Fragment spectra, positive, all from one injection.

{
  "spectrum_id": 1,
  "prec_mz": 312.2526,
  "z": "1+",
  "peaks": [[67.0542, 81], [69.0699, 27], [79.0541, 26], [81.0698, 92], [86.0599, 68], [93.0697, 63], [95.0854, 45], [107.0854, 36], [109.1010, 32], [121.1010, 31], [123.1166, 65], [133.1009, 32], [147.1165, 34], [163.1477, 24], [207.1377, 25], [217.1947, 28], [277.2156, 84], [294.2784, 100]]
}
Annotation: Composition C18H34NO3+; not identified further. Retention time: 367 s.
Annotated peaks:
m/z 67.0542 C5H7+
m/z 69.0699 C5H9+
m/z 79.0541 C6H7+
m/z 81.0698 C6H9+
m/z 93.0697 C7H9+
m/z 95.0854 C7H11+
m/z 107.0854 C8H11+
m/z 109.1010 C8H13+
m/z 121.1010 C9H13+
m/z 123.1166 C9H15+
m/z 133.1009 C10H13+
m/z 147.1165 C11H15+
m/z 163.1477 C12H19+
m/z 217.1947 C16H25+ loss of C2H9NO3
m/z 277.2156 C18H29O2+ loss of H2O + NH3

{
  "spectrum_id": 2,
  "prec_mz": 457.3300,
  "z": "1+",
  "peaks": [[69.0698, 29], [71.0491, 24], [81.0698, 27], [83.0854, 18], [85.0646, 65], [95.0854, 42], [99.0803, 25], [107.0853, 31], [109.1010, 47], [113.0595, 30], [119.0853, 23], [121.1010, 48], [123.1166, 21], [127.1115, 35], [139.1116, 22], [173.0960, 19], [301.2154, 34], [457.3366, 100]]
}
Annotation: Ranked ion formulas (unconfirmed): C29H45O4+ (score 0.88, explains 96%). Assuming C29H45O4+: main product ions: 301.2154 C20H29O2+, 173.0960 C12H13O+, 139.1116 C9H15O+, 127.1115 C8H15O+, 123.1166 C9H15+, 121.1010 C9H13+, 119.0853 C9H11+, 113.0595 C6H9O2+, 109.1010 C8H13+, 107.0853 C8H11+, 99.0803 C6H11O+, 95.0854 C7H11+, 85.0646 C5H9O+, 83.0854 C6H11+, 81.0698 C6H9+, 71.0491 C4H7O+, 69.0698 C5H9+. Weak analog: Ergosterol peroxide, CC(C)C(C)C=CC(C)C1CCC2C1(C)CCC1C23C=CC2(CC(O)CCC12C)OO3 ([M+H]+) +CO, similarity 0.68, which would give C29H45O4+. Retention time: 376 s.

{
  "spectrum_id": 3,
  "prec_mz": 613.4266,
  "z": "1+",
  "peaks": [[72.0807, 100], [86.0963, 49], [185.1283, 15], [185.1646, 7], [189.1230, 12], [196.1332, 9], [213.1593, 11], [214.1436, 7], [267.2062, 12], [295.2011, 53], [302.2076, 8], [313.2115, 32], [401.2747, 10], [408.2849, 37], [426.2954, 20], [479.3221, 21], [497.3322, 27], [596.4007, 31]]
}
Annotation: Tentatively Isariin B, CCCCCCC1CC(=O)NCC(=O)NC(C(C)C)C(=O)NC(CC(C)C)C(=O)NC(C)C(=O)NC(C(C)C)C(=O)O1 or a related isomer (C30H53N5O7, [M+NH4]+). Retention time: 358 s.
Annotated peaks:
m/z 72.0807 C4H10N+
m/z 86.0963 C5H12N+
m/z 185.1283 C9H17N2O2+
m/z 185.1646 C10H21N2O+
m/z 189.1230 C8H17N2O3+
m/z 196.1332 C11H18NO2+
m/z 213.1593 C11H21N2O2+
m/z 214.1436 C11H20NO3+
m/z 267.2062 C15H27N2O2+
m/z 295.2011 C16H27N2O3+
m/z 302.2076 C14H28N3O4+
m/z 313.2115 C16H29N2O4+
m/z 401.2747 C19H37N4O5+
m/z 408.2849 C22H38N3O4+
m/z 426.2954 C22H40N3O5+
m/z 479.3221 C25H43N4O5+
m/z 497.3322 C25H45N4O6+
m/z 596.4007 C30H54N5O7+ loss of NH3
Possible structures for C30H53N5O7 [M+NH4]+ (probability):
Isariin B, CCCCCCC1CC(=O)NCC(=O)NC(C(C)C)C(=O)NC(CC(C)C)C(=O)NC(C)C(=O)NC(C(C)C)C(=O)O1, p=18%
CCCCC(C)C1CC(=O)NCC(=O)NC(C(C)C)C(=O)NC(CC(C)C)C(=O)NC(C)C(=O)NC(C(C)C)C(=O)O1, p=11%
not listed, p=71%

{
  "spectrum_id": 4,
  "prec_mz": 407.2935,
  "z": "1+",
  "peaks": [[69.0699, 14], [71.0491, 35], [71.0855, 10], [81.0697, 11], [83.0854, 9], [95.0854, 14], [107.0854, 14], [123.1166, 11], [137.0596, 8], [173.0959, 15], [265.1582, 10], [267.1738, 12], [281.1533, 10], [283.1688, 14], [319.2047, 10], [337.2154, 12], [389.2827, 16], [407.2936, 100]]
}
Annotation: Composition C28H39O2+; not identified further. A better scan would help confirm this. Retention time: 370 s.
Annotated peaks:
m/z 69.0699 C5H9+
m/z 71.0491 C4H7O+
m/z 71.0855 C5H11+
m/z 81.0697 C6H9+
m/z 83.0854 C6H11+
m/z 95.0854 C7H11+
m/z 107.0854 C8H11+
m/z 123.1166 C9H15+
m/z 137.0596 C8H9O2+
m/z 173.0959 C12H13O+
m/z 265.1582 C19H21O+
m/z 267.1738 C19H23O+
m/z 281.1533 C19H21O2+
m/z 283.1688 C19H23O2+
m/z 319.2047 C23H27O+ loss of C5H12O
m/z 337.2154 C23H29O2+ loss of C5H10
m/z 389.2827 C28H37O+ loss of H2O
m/z 407.2936 C28H39O2+ (precursor)

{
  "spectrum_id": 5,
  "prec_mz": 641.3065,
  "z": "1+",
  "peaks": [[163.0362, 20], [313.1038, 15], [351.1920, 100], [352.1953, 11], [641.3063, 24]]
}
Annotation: Ion C37H46NaO8+, likely [M+Na]+ of C37H46O8; structure open. A better scan would help confirm this. Retention time: 372 s.
Annotated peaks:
m/z 163.0362 C7H8NaO3+
m/z 313.1038 C16H18NaO5+
m/z 351.1920 C21H28NaO3+
m/z 641.3063 C37H46NaO8+ (precursor)

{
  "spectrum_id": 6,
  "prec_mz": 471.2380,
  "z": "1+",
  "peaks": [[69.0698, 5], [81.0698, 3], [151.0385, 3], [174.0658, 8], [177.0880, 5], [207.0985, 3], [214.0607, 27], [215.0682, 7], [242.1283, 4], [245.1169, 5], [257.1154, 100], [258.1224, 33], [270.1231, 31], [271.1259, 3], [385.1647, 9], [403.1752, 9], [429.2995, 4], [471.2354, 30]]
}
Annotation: By mass alone: 69.0698 C5H9+. Ranked ion formulas (unconfirmed): C28H31N4O3+ (score 0.22, explains 87%). Retention time: 376 s.

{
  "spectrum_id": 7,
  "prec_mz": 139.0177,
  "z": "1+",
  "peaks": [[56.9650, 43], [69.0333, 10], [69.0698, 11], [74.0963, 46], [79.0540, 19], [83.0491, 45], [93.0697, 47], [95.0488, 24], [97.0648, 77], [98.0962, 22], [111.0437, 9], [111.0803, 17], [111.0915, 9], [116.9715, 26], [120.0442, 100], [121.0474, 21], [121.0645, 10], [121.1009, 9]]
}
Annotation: Reads as calcium adduct ion (CaC4H7N2O+). A better scan would help confirm this. Retention time: 377 s.

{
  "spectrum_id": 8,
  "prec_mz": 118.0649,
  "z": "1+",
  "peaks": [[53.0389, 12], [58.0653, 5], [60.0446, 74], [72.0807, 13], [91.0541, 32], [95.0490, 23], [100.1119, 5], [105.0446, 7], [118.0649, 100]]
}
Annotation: Composition C8H8N+; not identified further. Retention time: 371 s.

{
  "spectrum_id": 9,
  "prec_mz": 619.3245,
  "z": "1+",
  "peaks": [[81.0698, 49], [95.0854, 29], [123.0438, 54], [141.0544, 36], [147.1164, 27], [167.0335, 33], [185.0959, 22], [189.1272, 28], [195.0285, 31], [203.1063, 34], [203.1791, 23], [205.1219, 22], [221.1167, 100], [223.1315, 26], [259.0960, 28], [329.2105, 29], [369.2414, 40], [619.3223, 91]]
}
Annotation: Ranked ion formulas (unconfirmed): C37H47O8+ (score 0.87, explains 95%). If right, neutral C37H46O8, [M+H]+. Assuming C37H47O8+: fragments: 369.2414 C24H33O3+, 329.2105 C21H29O3+, 259.0960 C15H15O4+, 223.1315 C13H19O3+, 221.1167 C13H17O3+, 205.1219 C13H17O2+, 203.1791 C15H23+, 203.1063 C13H15O2+, 195.0285 C9H7O5+, 189.1272 C13H17O+, 185.0959 C13H13O+, 167.0335 C8H7O4+, 147.1164 C11H15+, 141.0544 C7H9O3+, 123.0438 C7H7O2+, 95.0854 C7H11+, 81.0698 C6H9+. Retention time: 372 s.

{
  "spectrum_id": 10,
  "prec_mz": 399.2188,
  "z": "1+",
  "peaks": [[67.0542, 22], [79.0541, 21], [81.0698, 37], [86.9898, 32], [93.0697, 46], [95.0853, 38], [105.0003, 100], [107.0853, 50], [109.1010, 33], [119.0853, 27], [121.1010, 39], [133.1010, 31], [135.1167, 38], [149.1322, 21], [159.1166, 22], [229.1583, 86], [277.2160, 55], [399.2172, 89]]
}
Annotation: Ranked ion formulas (unconfirmed): C21H35O5S+ (score 0.81, explains 100%). Assuming C21H35O5S+: main product ions: 277.2160 C18H29O2+, 229.1583 C16H21O+, 159.1166 C12H15+, 149.1322 C11H17+, 135.1167 C10H15+, 133.1010 C10H13+, 121.1010 C9H13+, 119.0853 C9H11+, 109.1010 C8H13+, 107.0853 C8H11+, 105.0003 C3H5O2S+, 95.0853 C7H11+, 93.0697 C7H9+, 86.9898 C3H3OS+, 81.0698 C6H9+, 79.0541 C6H7+, 67.0542 C5H7+. Retention time: 360 s.

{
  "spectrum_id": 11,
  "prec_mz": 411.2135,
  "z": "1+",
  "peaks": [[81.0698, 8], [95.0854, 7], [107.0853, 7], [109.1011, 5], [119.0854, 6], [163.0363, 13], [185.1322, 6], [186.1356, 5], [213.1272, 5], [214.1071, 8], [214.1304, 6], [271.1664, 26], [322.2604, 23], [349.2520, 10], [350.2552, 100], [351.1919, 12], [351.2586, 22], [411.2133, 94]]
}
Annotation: Ion C23H32NaO5+, likely [M+Na]+ of C23H32O5; structure open. Retention time: 375 s.

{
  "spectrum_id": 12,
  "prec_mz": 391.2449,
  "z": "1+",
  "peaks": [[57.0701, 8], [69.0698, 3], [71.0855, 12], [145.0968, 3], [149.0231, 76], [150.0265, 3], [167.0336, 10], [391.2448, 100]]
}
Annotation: Best ion formula, uncertain: C21H36NaO5+. A better scan would help confirm this. Retention time: 377 s.
Annotated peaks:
m/z 57.0701 C4H9+
m/z 71.0855 C5H11+
m/z 149.0231 C8H5O3+
m/z 167.0336 C8H7O4+
m/z 391.2448 C21H36NaO5+ (precursor)

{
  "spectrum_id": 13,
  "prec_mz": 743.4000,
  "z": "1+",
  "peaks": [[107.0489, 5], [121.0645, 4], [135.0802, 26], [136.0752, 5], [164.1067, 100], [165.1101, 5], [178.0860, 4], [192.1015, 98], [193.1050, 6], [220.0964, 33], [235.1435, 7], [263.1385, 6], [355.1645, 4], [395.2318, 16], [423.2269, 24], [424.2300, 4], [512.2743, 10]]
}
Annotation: Best ion formula, uncertain: C42H55N4O8+. Retention time: 358 s.
Annotated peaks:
m/z 107.0489 C7H7O+
m/z 121.0645 C8H9O+
m/z 135.0802 C9H11O+
m/z 136.0752 C8H10NO+
m/z 164.1067 C10H14NO+
m/z 178.0860 C10H12NO2+
m/z 192.1015 C11H14NO2+
m/z 220.0964 C12H14NO3+
m/z 235.1435 C13H19N2O2+
m/z 263.1385 C14H19N2O3+
m/z 395.2318 C24H31N2O3+
m/z 423.2269 C25H31N2O4+
m/z 512.2743 C28H38N3O6+

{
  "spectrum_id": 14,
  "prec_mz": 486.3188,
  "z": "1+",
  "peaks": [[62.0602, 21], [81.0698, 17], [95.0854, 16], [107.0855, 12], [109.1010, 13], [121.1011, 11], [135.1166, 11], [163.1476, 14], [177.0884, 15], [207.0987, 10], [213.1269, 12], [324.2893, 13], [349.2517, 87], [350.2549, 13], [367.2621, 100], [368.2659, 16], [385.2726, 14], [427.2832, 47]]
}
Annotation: Best ion formula, uncertain: C29H44NO5+. Retention time: 375 s.
Annotated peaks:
m/z 81.0698 C6H9+
m/z 95.0854 C7H11+
m/z 107.0855 C8H11+
m/z 109.1010 C8H13+
m/z 121.1011 C9H13+
m/z 135.1166 C10H15+
m/z 163.1476 C12H19+
m/z 213.1269 C15H17O+
m/z 324.2893 C20H38NO2+
m/z 349.2517 C25H33O+
m/z 367.2621 C25H35O2+
m/z 385.2726 C25H37O3+
m/z 427.2832 C27H39O4+ loss of C2H5NO

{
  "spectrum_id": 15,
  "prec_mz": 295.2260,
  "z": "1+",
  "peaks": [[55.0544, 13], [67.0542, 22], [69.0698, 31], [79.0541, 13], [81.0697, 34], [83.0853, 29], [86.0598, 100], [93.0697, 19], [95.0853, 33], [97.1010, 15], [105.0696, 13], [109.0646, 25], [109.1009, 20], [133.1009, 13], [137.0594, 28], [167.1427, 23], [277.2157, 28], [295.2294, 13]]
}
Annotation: Composition C18H31O3+; not identified further. Retention time: 365 s.
Annotated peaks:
m/z 55.0544 C4H7+
m/z 67.0542 C5H7+
m/z 69.0698 C5H9+
m/z 79.0541 C6H7+
m/z 81.0697 C6H9+
m/z 83.0853 C6H11+
m/z 93.0697 C7H9+
m/z 95.0853 C7H11+
m/z 97.1010 C7H13+
m/z 105.0696 C8H9+
m/z 109.0646 C7H9O+
m/z 109.1009 C8H13+
m/z 133.1009 C10H13+
m/z 137.0594 C8H9O2+
m/z 167.1427 C11H19O+
m/z 277.2157 C18H29O2+ loss of H2O
m/z 295.2294 C18H31O3+ (precursor)

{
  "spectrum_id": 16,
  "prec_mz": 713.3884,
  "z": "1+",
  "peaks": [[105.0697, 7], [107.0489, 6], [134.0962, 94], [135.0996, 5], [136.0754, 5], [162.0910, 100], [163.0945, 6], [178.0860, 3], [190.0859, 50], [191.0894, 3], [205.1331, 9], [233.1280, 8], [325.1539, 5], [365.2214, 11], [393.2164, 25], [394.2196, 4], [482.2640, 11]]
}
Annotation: Best ion formula, uncertain: C41H53N4O7+. Retention time: 362 s.
Annotated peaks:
m/z 105.0697 C8H9+
m/z 107.0489 C7H7O+
m/z 134.0962 C9H12N+
m/z 136.0754 C8H10NO+
m/z 162.0910 C10H12NO+
m/z 190.0859 C11H12NO2+
m/z 205.1331 C12H17N2O+
m/z 233.1280 C13H17N2O2+
m/z 325.1539 C19H21N2O3+
m/z 365.2214 C23H29N2O2+
m/z 393.2164 C24H29N2O3+
m/z 482.2640 C27H36N3O5+

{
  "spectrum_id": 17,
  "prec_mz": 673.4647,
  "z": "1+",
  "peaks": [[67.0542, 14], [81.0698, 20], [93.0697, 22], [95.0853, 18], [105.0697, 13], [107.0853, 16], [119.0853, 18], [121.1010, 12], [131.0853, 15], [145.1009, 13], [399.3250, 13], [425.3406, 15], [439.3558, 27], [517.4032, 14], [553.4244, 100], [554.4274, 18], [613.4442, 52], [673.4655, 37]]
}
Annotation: Losses from the precursor: C2H4O2 to 613.4442. By mass alone: 145.1009 C11H13+, 131.0853 C10H11+, 121.1010 C9H13+, 119.0853 C9H11+, 107.0853 C8H11+, 105.0697 C8H9+, 95.0853 C7H11+, 93.0697 C7H9+, 81.0698 C6H9+, 67.0542 C5H7+. Ranked ion formulas (unconfirmed): C38H66NaO8+ (score 0.10, explains 91%). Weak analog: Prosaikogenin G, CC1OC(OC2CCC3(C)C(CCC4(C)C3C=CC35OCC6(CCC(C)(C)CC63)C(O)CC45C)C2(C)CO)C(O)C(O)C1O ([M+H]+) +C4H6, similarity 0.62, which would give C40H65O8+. Retention time: 364 s.

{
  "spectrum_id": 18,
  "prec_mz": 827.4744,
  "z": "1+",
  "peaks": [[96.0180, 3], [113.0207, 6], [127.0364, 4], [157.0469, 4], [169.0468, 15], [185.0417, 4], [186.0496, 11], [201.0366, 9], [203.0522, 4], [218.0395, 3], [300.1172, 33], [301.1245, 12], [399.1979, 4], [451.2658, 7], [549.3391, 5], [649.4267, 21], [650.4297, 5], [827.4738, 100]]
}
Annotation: Ion C41H72NaO15+, likely [M+Na]+ of C41H72O15; structure open. Likely class: Prenol lipids. Retention time: 374 s.
Annotated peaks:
m/z 113.0207 C3H6NaO3+
m/z 127.0364 C4H8NaO3+
m/z 157.0469 C5H10NaO4+
m/z 169.0468 C6H10NaO4+
m/z 185.0417 C6H10NaO5+
m/z 201.0366 C6H10NaO6+
m/z 203.0522 C6H12NaO6+
m/z 301.1245 C12H22NaO7+
m/z 399.1979 C18H32NaO8+
m/z 451.2658 C23H40NaO7+
m/z 549.3391 C29H50NaO8+
m/z 649.4267 C35H62NaO9+
m/z 827.4738 C41H72NaO15+ (precursor)
Possible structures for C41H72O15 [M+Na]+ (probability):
CCC(C)CC(C)C=C(C)C(OC1OC(CO)C(O)C(O)C1O)C(C)C=C(C)C(O)C(C)C=C(C)C(O)C(C)C=C(C)C(=O)OC(C(O)CO)C(O)C(O)CO, p=4%
CCC(C)CC(C)C=C(C)C(OC1OC(CO)C(O)C(O)C1O)C(C)C=C(C)C(O)C(C)C=C(C)C(O)C(C)C=C(C)C(=O)OC(CO)C(O)C(O)C(O)CO, p=4%
CCC(C)CC(C)C=C(C)C(OC1OC(CO)C(O)C(O)C1O)C(C)C=C(C)C(O)C(C)C=C(C)C(O)C(C)C=C(C)C(=O)OCC(O)C(O)C(O)C(O)CO, p=4%
not listed, p=88%

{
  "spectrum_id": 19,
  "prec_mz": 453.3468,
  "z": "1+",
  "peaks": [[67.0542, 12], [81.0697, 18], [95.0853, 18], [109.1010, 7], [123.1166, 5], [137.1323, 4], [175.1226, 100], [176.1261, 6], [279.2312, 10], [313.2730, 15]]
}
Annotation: Best ion formula, uncertain: C29H45N2O2+. Retention time: 376 s.
Annotated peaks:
m/z 67.0542 C5H7+
m/z 81.0697 C6H9+
m/z 95.0853 C7H11+
m/z 109.1010 C8H13+
m/z 123.1166 C9H15+
m/z 137.1323 C10H17+
m/z 175.1226 C11H15N2+
m/z 279.2312 C18H31O2+

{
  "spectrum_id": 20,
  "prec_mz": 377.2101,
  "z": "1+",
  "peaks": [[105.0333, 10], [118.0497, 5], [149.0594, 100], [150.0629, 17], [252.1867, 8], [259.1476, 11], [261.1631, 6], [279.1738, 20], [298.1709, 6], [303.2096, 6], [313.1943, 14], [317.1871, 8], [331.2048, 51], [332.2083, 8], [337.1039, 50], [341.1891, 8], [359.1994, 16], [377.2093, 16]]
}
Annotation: Ion C25H29O3+, likely [M+H]+ of C25H28O3; structure open. Retention time: 358 s.
Annotated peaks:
m/z 105.0333 C7H5O+
m/z 149.0594 C9H9O2+
m/z 259.1476 C20H19+
m/z 261.1631 C20H21+
m/z 279.1738 C20H23O+ loss of C5H6O2
m/z 303.2096 C23H27+ loss of C2H2O3
m/z 313.1943 C24H25+ loss of CH2O2 + H2O
m/z 331.2048 C24H27O+ loss of CH2O2
m/z 341.1891 C25H25O+ loss of 2 H2O
m/z 359.1994 C25H27O2+ loss of H2O
m/z 377.2093 C25H29O3+ (precursor)
Possible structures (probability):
CC1(C)C=CC(C)(C)c2cc(C3=C4CC(C=CC(=O)O)OC4CC=C3)ccc21 as [M+H]+, p=11%
Curvulaide A, CC(=O)Cc1c(C)cc2c(c1C=C(C)C=C(C)C=CC(=O)O)C(C)C(=O)C(C)C2 as [M+H-H2O]+, p=6%
not listed, p=83%

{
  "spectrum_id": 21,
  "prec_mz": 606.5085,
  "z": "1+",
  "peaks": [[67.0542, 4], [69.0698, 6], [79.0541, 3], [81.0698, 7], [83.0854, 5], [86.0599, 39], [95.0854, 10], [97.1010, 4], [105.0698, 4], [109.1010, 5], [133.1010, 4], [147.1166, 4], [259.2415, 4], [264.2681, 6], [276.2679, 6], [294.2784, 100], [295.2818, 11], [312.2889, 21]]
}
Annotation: Best ion formula, uncertain: C37H68NO5+. The call may need more than this one scan. Retention time: 368 s.
Annotated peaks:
m/z 67.0542 C5H7+
m/z 69.0698 C5H9+
m/z 81.0698 C6H9+
m/z 83.0854 C6H11+
m/z 95.0854 C7H11+
m/z 97.1010 C7H13+
m/z 109.1010 C8H13+
m/z 133.1010 C10H13+
m/z 147.1166 C11H15+
m/z 259.2415 C19H31+
m/z 264.2681 C18H34N+
m/z 276.2679 C19H34N+
m/z 294.2784 C19H36NO+
m/z 312.2889 C19H38NO2+

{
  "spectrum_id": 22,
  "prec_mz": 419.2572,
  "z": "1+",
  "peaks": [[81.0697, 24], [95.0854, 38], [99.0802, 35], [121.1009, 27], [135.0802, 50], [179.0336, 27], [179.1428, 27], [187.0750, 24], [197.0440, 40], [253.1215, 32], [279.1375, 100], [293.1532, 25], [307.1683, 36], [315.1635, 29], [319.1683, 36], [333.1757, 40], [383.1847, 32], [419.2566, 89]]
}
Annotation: Best ion formula, uncertain: C28H35O3+. A better scan would help confirm this. Retention time: 370 s.
Annotated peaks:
m/z 81.0697 C6H9+
m/z 95.0854 C7H11+
m/z 99.0802 C6H11O+
m/z 121.1009 C9H13+
m/z 135.0802 C9H11O+
m/z 179.1428 C12H19O+
m/z 187.0750 C12H11O2+
m/z 253.1215 C17H17O2+
m/z 279.1375 C19H19O2+
m/z 293.1532 C20H21O2+
m/z 307.1683 C21H23O2+
m/z 319.1683 C22H23O2+
m/z 419.2566 C28H35O3+ (precursor)

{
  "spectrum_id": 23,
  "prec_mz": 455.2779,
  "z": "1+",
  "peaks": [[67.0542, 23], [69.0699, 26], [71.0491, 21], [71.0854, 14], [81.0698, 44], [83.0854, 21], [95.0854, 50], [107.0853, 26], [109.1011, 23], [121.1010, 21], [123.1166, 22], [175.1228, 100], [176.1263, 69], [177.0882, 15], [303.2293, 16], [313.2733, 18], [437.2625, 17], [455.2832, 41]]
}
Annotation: Best ion formula, uncertain: C28H39O5+. Retention time: 375 s.
Annotated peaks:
m/z 67.0542 C5H7+
m/z 69.0699 C5H9+
m/z 71.0491 C4H7O+
m/z 71.0854 C5H11+
m/z 81.0698 C6H9+
m/z 83.0854 C6H11+
m/z 95.0854 C7H11+
m/z 107.0853 C8H11+
m/z 109.1011 C8H13+
m/z 121.1010 C9H13+
m/z 123.1166 C9H15+
m/z 455.2832 C28H39O5+ (precursor)

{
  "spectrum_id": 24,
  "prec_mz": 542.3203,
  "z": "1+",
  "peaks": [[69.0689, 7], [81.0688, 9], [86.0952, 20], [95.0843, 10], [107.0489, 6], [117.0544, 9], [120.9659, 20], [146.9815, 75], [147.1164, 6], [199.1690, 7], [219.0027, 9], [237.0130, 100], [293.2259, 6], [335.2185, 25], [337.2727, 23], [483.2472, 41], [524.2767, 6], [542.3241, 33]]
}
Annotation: Ion C26H50NNaO7P+, likely [M+Na]+ of C26H50NO7P; structure open. Retention time: 370 s.
Annotated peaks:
m/z 69.0689 C5H9+
m/z 81.0688 C6H9+
m/z 107.0489 C7H7O+
m/z 117.0544 C5H9O3+
m/z 146.9815 C2H5NaO4P+
m/z 147.1164 C11H15+
m/z 199.1690 C12H23O2+
m/z 219.0027 C5H9NaO6P+
m/z 237.0130 C5H11NaO7P+
m/z 293.2259 C22H29+
m/z 335.2185 C18H32NaO4+
m/z 337.2727 C21H37O3+
m/z 483.2472 C23H41NaO7P+ loss of C3H9N
m/z 542.3241 C26H50NNaO7P+ (precursor)

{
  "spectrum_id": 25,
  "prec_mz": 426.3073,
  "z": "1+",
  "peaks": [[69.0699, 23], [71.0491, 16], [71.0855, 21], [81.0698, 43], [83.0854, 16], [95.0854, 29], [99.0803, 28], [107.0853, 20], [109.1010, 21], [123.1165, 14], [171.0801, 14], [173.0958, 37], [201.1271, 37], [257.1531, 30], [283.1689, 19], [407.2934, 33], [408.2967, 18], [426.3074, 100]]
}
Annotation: Losses from the precursor: H2O to 408.2967. By mass alone: 123.1165 C9H15+, 109.1010 C8H13+, 107.0853 C8H11+, 99.0803 C6H11O+, 95.0854 C7H11+, 83.0854 C6H11+, 81.0698 C6H9+, 71.0855 C5H11+, 71.0491 C4H7O+, 69.0699 C5H9+. Retention time: 371 s.

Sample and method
Sample origin: Alternaria
MS platform: Q Exactive
This injection: method: C18 reverse phase, positive ESI, Q Exactive; time: 3 weeks; extract: ethyl acetate; material: fungal culture extract
Study: Chemical and Genetic Fungal Diversity
